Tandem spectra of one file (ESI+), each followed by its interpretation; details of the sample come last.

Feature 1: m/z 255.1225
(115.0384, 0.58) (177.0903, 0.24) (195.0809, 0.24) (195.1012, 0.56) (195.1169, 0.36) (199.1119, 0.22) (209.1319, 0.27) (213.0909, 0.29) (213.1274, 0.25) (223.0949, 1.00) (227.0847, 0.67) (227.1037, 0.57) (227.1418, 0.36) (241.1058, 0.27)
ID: Ion formula probably C13H19O5+. Eluted at 6.5 min.

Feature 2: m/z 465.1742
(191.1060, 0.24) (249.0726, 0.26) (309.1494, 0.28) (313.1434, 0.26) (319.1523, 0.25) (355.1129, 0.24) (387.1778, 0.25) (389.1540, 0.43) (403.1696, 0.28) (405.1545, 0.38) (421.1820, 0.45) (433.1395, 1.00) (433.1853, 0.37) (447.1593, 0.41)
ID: Losses from the precursor: CO2 to 421.1820. No confident formula. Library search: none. Eluted at 6.5 min.

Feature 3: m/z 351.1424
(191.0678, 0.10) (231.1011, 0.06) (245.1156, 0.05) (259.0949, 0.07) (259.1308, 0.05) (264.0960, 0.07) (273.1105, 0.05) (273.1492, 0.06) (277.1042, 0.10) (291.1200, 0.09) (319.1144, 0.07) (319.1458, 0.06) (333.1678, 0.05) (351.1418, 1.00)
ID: Losses from the precursor: CH4O to 319.1144, C2H4O2 to 291.1200. No confident formula. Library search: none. Eluted at 6.6 min.

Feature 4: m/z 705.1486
(283.0415, 0.16)(C10H12NaO8+) (297.0573, 0.30)(C11H14NaO8+) (301.0522, 0.62)(C10H14NaO9+) (302.0550, 0.06) (413.0677, 0.11)(C15H18NaO12+) (427.0835, 1.00)(C16H20NaO12+) (428.0868, 0.16) (431.0784, 0.88)(C15H20NaO13+) (432.0813, 0.13) (557.1096, 0.74)(C21H26NaO16+ loss of C5H8O5) (558.1135, 0.14) (561.1047, 0.25)(C20H26NaO17+ loss of C6H8O4) (562.1069, 0.05) (705.1454, 0.71)(C26H34NaO21+ precursor)
ID: Ion formula probably C26H34NaO21+. Eluted at 6.7 min.

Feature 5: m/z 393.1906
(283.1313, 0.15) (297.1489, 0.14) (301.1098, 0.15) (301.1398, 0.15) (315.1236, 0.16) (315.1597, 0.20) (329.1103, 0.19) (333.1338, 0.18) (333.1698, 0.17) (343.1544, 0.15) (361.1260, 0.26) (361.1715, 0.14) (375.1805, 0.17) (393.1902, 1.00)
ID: Ion formula probably C21H29O7+. A better scan would help confirm this. Eluted at 6.8 min.

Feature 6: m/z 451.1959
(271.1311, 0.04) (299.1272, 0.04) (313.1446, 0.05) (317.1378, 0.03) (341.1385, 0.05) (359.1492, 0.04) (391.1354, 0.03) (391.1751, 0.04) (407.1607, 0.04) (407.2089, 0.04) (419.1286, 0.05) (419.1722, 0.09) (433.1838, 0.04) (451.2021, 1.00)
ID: Losses from the precursor: H2O to 433.1838, C6H12O6 to 271.1311. No confident formula. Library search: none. Eluted at 6.9 min.

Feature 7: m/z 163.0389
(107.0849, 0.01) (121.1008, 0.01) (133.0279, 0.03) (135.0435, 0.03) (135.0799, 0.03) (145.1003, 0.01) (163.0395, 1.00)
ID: Ion formula probably C9H7O3+. Eluted at 6.9 min.

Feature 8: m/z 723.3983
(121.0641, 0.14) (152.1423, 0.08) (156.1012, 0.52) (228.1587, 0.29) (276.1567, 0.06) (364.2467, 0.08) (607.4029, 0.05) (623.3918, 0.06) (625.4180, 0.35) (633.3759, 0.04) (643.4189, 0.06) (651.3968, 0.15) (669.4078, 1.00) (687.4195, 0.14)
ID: Losses from the precursor: HCl to 687.4195, H3PO4 to 625.4180. By mass alone: 156.1012 C8H14NO2+, 121.0641 C8H9O+. No confident formula. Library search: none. Eluted at 7.0 min.

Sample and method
Source given for the study: environmental samples
MS platform: LTQ Orbitrap Elite
Sample metadata: material: seawater or river water; setting: pier ocean water; extract: PPL solid-phase extraction; method: LC-MS/MS positive mode, LTQ Orbitrap Elite; latitude and longitude as deposited: 32.87 N, 117.26 W
Title: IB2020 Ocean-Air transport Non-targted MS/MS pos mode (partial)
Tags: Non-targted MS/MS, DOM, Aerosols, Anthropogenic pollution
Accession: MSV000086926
